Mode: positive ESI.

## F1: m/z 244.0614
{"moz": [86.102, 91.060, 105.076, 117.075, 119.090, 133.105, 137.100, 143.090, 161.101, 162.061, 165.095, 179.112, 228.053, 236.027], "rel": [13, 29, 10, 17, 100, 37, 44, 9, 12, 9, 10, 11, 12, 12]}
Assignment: Ion formula probably C8H15NNaO4S+. This ion alone may not settle the call. Retention time: 201 s.

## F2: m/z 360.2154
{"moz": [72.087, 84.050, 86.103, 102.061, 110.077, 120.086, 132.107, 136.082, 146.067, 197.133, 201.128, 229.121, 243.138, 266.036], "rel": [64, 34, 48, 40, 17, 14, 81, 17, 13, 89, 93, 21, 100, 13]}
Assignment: Likely formula C16H29N3O6 ([M+H]+, ion C16H30N3O6+). Retention time: 186 s.

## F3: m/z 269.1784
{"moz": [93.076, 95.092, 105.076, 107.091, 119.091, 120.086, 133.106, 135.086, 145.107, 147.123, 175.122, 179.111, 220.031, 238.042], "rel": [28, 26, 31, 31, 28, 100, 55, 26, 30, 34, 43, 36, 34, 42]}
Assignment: Ion formula probably C15H25O4+. This scan alone may not settle the call. Some main peaks are unassigned, so the spectrum may be mixed. Retention time: 186 s.

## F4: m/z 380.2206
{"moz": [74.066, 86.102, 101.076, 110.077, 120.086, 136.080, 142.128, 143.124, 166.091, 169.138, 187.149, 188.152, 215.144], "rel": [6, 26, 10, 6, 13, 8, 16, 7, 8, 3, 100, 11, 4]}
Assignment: Likely formula C19H29N3O5 ([M+H]+, ion C19H30N3O5+). Likely class: Polypeptides. Retention time: 207 s.
Candidates for C19H29N3O5 [M+H]+, with the chance of each: Thr-Leu-Phe, CC(C)CC(NC(=O)C(N)C(C)O)C(=O)NC(Cc1ccccc1)C(=O)O 0.12; Thr-Ile-Phe, CCC(C)C(NC(=O)C(N)C(C)O)C(=O)NC(Cc1ccccc1)C(=O)O 0.11; not listed 0.77
Peak formulas, by exact mass: 187.149: C14H19+

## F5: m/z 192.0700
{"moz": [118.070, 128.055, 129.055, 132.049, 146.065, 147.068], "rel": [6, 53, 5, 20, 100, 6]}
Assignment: Tentatively N-acetyl-dl-methionine, CSCCC(NC(C)=O)C(=O)O (C7H13NO3S, [M+H]+). Likely class: Carboxylic acids and derivatives. Retention time: 182 s.
Candidates for C7H13NO3S [M+H]+, with the chance of each: N-acetyl-dl-methionine, CSCCC(NC(C)=O)C(=O)O 0.52; CC(=O)CNC(CCS)C(=O)O 0.05; not listed 0.43
Peak formulas, by exact mass: 146.065: C6H12NOS+ (loss of CH2O2); 132.049: C5H10NOS+ (loss of C2H4O2); 129.055: C6H9O3+ (loss of CH5NS); 128.055: C6H10NS+ (loss of CH2O2 + H2O); 118.070: C5H12NS+ (loss of C2H2O3)

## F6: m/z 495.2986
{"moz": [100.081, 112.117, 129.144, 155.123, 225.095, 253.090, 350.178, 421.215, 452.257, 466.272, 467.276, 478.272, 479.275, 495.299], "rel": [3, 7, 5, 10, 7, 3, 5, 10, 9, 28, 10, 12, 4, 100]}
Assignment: Likely formula C28H38N4O4 ([M+H]+, ion C28H39N4O4+). Likely class: Macrolactams. Retention time: 190 s.
Candidates for C28H38N4O4 [M+H]+, with the chance of each: O=C1CC2NCCCNCCCCN(CCCN1)C(=O)CCc1ccc(O)c(c1)Oc1ccc2cc1 (in silico) 0.17; not listed 0.83
Peak formulas, by exact mass: 495.299: C28H39N4O4+ precursor; 478.272: C28H36N3O4+ (loss of NH3); 466.272: C27H36N3O4+ (loss of CH3N); 452.257: C26H34N3O4+ (loss of C2H5N); 421.215: C25H29N2O4+ (loss of C3H10N2); 350.178: C22H24NO3+

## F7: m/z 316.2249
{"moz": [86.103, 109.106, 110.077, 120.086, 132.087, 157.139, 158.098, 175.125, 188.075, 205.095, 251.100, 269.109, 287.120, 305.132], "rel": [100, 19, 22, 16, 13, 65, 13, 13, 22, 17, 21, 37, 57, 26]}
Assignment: Ion formula probably C15H30N3O4+. This scan alone may not settle the call. Some main peaks are unassigned, so the spectrum may be mixed. Retention time: 198 s.

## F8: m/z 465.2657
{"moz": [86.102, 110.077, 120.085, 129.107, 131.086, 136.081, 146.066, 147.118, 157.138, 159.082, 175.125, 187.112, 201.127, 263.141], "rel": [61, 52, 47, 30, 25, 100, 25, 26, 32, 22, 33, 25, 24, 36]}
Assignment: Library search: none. No formula scored well. Small ions: 131.086 C10H11+. Retention time: 190 s.

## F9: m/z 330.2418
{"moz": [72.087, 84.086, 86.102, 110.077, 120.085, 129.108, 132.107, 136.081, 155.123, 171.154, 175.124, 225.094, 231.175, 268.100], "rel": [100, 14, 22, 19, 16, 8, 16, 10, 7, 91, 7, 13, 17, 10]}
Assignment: Ion formula probably C16H32N3O4+. Some main peaks are unassigned, so the spectrum may be mixed. Retention time: 194 s.

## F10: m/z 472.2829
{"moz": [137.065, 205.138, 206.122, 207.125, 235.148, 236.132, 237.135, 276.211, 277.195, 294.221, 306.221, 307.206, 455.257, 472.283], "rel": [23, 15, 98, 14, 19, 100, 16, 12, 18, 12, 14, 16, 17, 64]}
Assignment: Ion formula probably C26H38N3O5+. Retention time: 207 s.
Candidates for C26H37N3O5 [M+H]+, with the chance of each: COc1cc(CCC(=O)NCCCN(CCCCN)C(=O)CCc2ccc(O)cc2)ccc1O (in silico) 0.07; COc1cc(CCC(=O)NCCCCNCCCNC(=O)CCc2ccc(O)cc2)ccc1O (in silico) 0.03; not listed 0.90
Peak formulas, by exact mass: 472.283: C26H38N3O5+ precursor; 455.257: C26H35N2O5+ (loss of NH3); 235.148: C18H19+

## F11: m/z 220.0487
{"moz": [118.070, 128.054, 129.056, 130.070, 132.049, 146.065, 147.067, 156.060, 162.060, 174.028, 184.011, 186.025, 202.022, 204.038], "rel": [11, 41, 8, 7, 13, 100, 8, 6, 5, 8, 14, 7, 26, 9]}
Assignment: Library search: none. Candidate ion formulas, none certain: C8H14NO2S2+ 0.26. Retention time: 184 s.

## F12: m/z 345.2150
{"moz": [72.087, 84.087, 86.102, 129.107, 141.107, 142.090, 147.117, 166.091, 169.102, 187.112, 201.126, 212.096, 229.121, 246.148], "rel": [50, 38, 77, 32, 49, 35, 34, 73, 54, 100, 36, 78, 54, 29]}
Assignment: Likely formula C15H28N4O5 ([M+H]+, ion C15H29N4O5+). Retention time: 179 s.

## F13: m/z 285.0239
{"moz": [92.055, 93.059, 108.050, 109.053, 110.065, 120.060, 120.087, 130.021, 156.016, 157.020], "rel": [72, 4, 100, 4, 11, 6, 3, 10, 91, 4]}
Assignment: [M+H]+ of C10H9ClN4O2S, probably Sulfachloropyridazine, Nc1ccc(S(=O)(=O)Nc2ccc(Cl)nn2)cc1. Some main peaks are unassigned, so the spectrum may be mixed. Retention time: 203 s.

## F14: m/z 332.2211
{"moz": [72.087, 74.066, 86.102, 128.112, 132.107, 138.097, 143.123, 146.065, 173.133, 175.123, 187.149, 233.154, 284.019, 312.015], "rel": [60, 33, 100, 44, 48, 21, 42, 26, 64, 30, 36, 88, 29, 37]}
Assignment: Likely formula C15H29N3O5 ([M+H]+, ion C15H30N3O5+). Some main peaks are unassigned, so the spectrum may be mixed. Retention time: 185 s.

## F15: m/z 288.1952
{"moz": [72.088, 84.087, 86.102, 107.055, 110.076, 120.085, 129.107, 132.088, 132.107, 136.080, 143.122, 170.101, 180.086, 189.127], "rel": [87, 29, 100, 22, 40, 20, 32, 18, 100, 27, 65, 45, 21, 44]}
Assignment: Ion formula probably C13H26N3O4+. This scan alone may not settle the call. Some main peaks are unassigned, so the spectrum may be mixed. Retention time: 180 s.

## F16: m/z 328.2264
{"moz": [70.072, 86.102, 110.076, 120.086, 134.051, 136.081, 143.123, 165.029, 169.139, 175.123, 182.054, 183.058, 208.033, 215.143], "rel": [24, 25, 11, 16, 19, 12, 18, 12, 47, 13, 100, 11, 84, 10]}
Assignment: Ion formula probably C16H30N3O4+. This scan alone may not settle the call. Some main peaks are unassigned, so the spectrum may be mixed. Retention time: 186 s.

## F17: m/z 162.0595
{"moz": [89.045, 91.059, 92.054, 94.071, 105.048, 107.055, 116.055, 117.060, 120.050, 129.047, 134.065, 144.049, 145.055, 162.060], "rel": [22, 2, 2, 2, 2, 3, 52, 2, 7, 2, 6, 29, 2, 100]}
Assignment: Likely formula C6H11NO2S ([M+H]+, ion C6H12NO2S+). Retention time: 201 s.
Peak formulas, by exact mass: 162.060: C6H12NO2S+ precursor; 144.049: C6H10NOS+ (loss of H2O); 134.065: C5H12NOS+ (loss of CO); 120.050: C4H10NOS+ (loss of C2H2O); 116.055: C5H10NS+ (loss of CH2O2); 92.054: C3H10NS+ (loss of C3H2O2)

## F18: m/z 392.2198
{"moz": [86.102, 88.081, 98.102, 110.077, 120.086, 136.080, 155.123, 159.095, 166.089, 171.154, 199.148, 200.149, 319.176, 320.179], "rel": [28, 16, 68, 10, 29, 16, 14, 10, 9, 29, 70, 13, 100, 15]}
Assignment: Ion formula probably C20H30N3O5+. This scan alone may not settle the call. Retention time: 207 s.

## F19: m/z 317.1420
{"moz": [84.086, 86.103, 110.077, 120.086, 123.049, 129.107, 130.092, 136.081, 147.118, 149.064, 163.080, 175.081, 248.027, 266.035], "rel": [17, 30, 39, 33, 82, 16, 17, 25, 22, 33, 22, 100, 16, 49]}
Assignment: Ion formula probably C18H21O5+. This scan alone may not settle the call. Some main peaks are unassigned, so the spectrum may be mixed. Retention time: 188 s.

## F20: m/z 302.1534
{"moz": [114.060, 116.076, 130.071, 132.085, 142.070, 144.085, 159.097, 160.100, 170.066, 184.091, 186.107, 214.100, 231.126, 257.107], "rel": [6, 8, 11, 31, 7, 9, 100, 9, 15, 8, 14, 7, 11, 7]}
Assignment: Ion formula probably C16H20N3O3+. This scan alone may not settle the call. Some main peaks are unassigned, so the spectrum may be mixed. Retention time: 189 s.

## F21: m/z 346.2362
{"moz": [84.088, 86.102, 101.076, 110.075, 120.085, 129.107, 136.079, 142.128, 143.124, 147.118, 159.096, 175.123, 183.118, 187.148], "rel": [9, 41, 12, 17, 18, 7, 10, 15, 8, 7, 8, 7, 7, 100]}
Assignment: Likely formula C16H31N3O5 ([M+H]+, ion C16H32N3O5+). Some main peaks are unassigned, so the spectrum may be mixed. Retention time: 196 s.

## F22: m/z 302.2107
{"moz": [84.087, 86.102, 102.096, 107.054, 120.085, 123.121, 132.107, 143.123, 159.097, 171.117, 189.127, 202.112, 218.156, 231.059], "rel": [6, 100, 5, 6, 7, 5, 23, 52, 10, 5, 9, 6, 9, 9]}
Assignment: Ion formula probably C14H28N3O4+. Some main peaks are unassigned, so the spectrum may be mixed. Retention time: 199 s.

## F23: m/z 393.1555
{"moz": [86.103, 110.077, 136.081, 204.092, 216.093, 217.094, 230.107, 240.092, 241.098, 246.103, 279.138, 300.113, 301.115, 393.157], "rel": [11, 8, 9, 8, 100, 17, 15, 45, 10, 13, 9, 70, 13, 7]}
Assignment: Tentatively COC(=O)NC(C(=O)OC)C(O)Cc1c(C)nc2n(C)c3nc[nH]c3c(=O)n12 (C16H20N6O6, [M+H]+). Retention time: 187 s.
Candidates for C16H20N6O6 [M+H]+, with the chance of each: COC(=O)NC(C(=O)OC)C(O)Cc1c(C)nc2n(C)c3nc[nH]c3c(=O)n12 0.63; COC(=O)NC(CC(O)c1c(C)nc2n(C)c3nc[nH]c3c(=O)n12)C(=O)OC (in silico) 0.03; not listed 0.34
Peak formulas, by exact mass: 393.157: C16H21N6O6+ precursor; 300.113: C14H14N5O3+ (loss of C2H7NO3)

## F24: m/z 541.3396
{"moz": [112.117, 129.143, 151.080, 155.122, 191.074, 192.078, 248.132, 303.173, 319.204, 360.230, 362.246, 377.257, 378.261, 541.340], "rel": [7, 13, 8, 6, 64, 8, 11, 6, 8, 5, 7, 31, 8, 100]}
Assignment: Likely formula C30H44N4O5 ([M+H]+, ion C30H45N4O5+). Retention time: 196 s.
Peak formulas, by exact mass: 541.340: C30H45N4O5+ precursor; 377.257: C20H33N4O3+; 362.246: C20H32N3O3+; 360.230: C20H30N3O3+; 319.204: C18H27N2O3+

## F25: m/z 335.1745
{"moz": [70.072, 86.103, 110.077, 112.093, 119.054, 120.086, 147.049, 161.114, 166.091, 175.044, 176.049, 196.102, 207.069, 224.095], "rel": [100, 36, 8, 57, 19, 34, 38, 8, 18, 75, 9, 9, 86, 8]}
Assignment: Ion formula probably C16H23N4O4+. This scan alone may not settle the call. Some main peaks are unassigned, so the spectrum may be mixed. Retention time: 204 s.

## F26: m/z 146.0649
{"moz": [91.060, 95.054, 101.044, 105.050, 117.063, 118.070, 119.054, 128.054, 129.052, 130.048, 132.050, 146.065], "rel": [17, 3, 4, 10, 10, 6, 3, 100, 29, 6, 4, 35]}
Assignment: Likely formula C6H11NOS ([M+H]+, ion C6H12NOS+). This scan alone may not settle the call. Retention time: 183 s.
Peak formulas, by exact mass: 146.065: C6H12NOS+ precursor; 132.050: C5H10NOS+ (loss of CH2); 128.054: C6H10NS+ (loss of H2O); 118.070: C5H12NS+ (loss of CO)

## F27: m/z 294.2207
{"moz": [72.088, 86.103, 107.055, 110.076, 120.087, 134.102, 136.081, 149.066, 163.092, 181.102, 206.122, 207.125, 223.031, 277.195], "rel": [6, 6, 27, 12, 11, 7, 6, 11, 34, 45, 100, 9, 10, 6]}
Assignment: Ion formula probably C16H28N3O2+. Some main peaks are unassigned, so the spectrum may be mixed. Retention time: 203 s.

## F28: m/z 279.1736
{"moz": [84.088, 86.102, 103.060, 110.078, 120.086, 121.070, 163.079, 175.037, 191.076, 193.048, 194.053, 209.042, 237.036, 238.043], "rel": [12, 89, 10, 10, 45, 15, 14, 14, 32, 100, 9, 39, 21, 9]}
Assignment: Ion formula probably C15H23N2O3+. This scan alone may not settle the call. Some main peaks are unassigned, so the spectrum may be mixed. Retention time: 194 s.

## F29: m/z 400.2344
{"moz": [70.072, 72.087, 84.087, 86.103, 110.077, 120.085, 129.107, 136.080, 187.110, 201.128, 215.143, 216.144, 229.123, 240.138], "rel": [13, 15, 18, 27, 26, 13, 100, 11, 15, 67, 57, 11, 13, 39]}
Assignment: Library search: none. No formula scored well. Retention time: 189 s.

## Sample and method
Organism: Mus musculus
MS platform: impact
Preparation in this study: Frozen fecal pellets extracted with 50% methanol; reverse-phase C18 LC-MS on a Bruker maXis Impact QTOF, ESI positive mode.
Treatment: uninfected control
Method: LC-MS C18 positive ESI, maXis Impact
Infection phase: post
Extract: 50% methanol
Latitude and longitude as deposited: 32.84 N, 117.26 W
Health: healthy
Material: feces
Time: day 7 post-infection
Keywords: Chagas, fecal, Trypanosoma cruzi
